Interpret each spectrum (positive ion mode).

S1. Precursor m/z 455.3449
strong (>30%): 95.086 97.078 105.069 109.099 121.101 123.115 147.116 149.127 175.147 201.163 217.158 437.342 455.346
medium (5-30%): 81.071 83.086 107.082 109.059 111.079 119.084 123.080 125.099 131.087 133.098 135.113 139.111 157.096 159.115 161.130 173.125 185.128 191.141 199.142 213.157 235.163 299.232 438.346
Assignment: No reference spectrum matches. No confident formula. Small ions: 149.127 C6H17N2O2+, 147.116 C11H15+, 121.101 C9H13+, 95.086 C7H11+, 83.086 C6H11+, 81.071 C6H9+. tR 36.9 min.

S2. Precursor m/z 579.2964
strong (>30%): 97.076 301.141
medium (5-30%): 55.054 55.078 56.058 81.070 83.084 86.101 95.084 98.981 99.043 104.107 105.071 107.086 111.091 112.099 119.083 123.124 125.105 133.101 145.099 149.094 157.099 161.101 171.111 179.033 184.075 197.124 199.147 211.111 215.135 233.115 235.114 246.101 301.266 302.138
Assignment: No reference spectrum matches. No confident formula. Small ions: 133.101 C10H13+, 107.086 C8H11+, 104.107 C5H14NO+, 97.076 C5H9N2+, 81.070 C6H9+, 55.054 C4H7+. tR 37.1 min.

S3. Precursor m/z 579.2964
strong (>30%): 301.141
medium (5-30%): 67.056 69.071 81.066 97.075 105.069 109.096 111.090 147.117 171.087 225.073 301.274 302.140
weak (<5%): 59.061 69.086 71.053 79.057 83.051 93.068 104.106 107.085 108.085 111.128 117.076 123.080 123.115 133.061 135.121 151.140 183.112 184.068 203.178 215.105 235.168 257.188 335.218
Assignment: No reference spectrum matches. No confident formula. Small ions: 147.117 C11H15+, 105.069 C8H9+, 97.075 C5H9N2+. tR 37.1 min.

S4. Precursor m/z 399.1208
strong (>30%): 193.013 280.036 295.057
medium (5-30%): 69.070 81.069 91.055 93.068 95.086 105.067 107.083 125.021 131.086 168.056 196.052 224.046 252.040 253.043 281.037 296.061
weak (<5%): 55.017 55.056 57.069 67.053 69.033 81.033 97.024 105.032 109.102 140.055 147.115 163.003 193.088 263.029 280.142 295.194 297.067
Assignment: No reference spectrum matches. No confident formula. Small ions: 81.069 C6H9+, 69.070 C5H9+. tR 37.3 min.

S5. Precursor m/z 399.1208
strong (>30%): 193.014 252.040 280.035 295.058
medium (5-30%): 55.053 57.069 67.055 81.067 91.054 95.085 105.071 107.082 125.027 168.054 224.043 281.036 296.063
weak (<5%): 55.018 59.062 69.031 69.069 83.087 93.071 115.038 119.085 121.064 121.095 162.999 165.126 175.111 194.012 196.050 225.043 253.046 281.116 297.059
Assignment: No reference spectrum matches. Formula candidates: C17H23N2O7S+ (93% of fragment height). Small ions: 105.071 C8H9+, 95.085 C7H11+, 91.054 C7H7+, 67.055 C5H7+, 57.069 C4H9+. tR 37.4 min.

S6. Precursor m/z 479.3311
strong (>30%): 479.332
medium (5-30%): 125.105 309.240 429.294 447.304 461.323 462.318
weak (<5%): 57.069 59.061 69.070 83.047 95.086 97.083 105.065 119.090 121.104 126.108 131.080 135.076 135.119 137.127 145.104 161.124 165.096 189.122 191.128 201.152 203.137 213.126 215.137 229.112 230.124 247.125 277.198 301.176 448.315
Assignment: Best ion formula, uncertain: C26H48NaO6+. A better scan would help confirm this. tR 37.4 min.

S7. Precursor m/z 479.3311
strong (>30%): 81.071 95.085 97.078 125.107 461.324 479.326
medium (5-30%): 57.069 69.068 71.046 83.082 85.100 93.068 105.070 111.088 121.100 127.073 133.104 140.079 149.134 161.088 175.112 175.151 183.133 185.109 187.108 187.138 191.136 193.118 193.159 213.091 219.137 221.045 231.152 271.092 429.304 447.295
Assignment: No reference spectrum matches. No confident formula. Small ions: 125.107 C7H13N2+, 105.070 C8H9+, 95.085 C7H11+, 85.100 C6H13+, 81.071 C6H9+, 69.068 C5H9+, 57.069 C4H9+. tR 37.4 min.

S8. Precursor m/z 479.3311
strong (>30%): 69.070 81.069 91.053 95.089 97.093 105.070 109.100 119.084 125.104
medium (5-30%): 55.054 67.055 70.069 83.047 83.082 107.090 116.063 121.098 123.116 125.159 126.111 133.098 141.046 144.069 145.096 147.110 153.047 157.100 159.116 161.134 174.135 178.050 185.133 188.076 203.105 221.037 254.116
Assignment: Best ion formula, uncertain: C26H48NaO6+. A better scan would help confirm this. tR 37.4 min.

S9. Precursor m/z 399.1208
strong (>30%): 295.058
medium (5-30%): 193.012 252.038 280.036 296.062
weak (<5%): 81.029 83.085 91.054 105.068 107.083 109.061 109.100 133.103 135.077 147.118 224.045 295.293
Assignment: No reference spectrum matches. Formula candidates: C17H23N2O7S+ (90% of fragment height). tR 37.4 min.

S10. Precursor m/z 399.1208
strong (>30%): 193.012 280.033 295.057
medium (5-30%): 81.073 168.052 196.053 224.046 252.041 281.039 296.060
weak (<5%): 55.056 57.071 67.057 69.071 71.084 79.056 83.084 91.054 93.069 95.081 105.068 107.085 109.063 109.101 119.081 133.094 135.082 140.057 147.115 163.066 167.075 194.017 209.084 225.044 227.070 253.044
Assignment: Best ion formula, uncertain: C17H23N2O7S+. This spectrum alone may not be enough to confirm it. Confidence 0.66. tR 37.4 min.
Annotated peaks: 295.057 C9H15N2O7S+; 193.012 C9H5O5+; 168.052 C7H8N2O3+•
Structure candidates for C17H22N2O7S [M+H]+, most likely first: COc1cccc2[nH]cc(CC(=NO)SC3OC(CO)C(O)C(O)C3O)c12, p=0.27; COc1cccc2[nH]cc(CC(S)=NOC3OC(CO)C(O)C(O)C3O)c12 (in silico), p=0.03; other, p=0.70

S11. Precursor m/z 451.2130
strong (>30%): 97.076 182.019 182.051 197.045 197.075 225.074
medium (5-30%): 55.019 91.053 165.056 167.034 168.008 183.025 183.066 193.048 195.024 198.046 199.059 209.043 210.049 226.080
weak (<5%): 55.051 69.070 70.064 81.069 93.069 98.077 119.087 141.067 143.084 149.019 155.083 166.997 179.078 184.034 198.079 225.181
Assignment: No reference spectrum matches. No confident formula. Small ions: 97.076 C5H9N2+, 55.019 C3H3O+. tR 37.4 min.

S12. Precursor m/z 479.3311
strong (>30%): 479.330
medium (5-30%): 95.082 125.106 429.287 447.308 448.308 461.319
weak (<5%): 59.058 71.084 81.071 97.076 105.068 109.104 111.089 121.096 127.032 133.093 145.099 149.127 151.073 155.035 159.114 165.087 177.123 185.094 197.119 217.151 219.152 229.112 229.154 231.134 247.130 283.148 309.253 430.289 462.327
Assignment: Best ion formula, uncertain: C26H48NaO6+. Confidence 0.59. tR 37.4 min.
Annotated peaks: 479.330 C26H48NaO6+ precursor; 461.319 C26H46NaO5+; 447.308 C25H44NaO5+; 283.148 C13H24NaO5+; 231.134 C13H20NaO2+; 229.154 C14H22NaO+; 165.087 C8H14NaO2+; 71.084 C5H11+

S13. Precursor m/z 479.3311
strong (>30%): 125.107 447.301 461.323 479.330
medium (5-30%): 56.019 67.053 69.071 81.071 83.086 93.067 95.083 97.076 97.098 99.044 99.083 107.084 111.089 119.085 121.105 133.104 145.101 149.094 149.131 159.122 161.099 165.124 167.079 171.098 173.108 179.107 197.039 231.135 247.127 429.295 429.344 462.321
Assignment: Best ion formula, uncertain: C26H48NaO6+. A better scan would help confirm this. tR 37.4 min.

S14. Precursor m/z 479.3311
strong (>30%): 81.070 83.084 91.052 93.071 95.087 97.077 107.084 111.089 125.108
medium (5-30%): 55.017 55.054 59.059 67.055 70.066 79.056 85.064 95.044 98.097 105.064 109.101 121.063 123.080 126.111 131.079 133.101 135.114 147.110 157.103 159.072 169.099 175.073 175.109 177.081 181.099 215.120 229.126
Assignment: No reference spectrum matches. No confident formula. Small ions: 133.101 C10H13+, 125.108 C7H13N2+, 109.101 C8H13+, 105.064 C3H9N2O2+, 97.077 C5H9N2+, 81.070 C6H9+, 67.055 C5H7+, 59.059 C2H7N2+, 55.054 C4H7+, 55.017 C3H3O+. tR 37.4 min.

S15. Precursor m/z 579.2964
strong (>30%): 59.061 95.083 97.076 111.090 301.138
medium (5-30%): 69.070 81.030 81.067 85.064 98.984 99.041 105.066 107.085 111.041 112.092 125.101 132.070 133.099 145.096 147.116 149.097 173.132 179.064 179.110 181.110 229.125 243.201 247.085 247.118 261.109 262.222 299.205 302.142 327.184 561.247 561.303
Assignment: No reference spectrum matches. No confident formula. Small ions: 173.132 C13H17+, 147.116 C11H15+, 145.096 C6H13N2O2+, 107.085 C8H11+, 97.076 C5H9N2+, 69.070 C5H9+, 59.061 C2H7N2+. tR 37.4 min.

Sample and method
Species: Sarcandra hainanensis
Acquired on: 6520B Q-TOF LC/MS
This injection: material: plant extract
Study: UPLC-MS/MS data of Sarcandra hainanensis extract
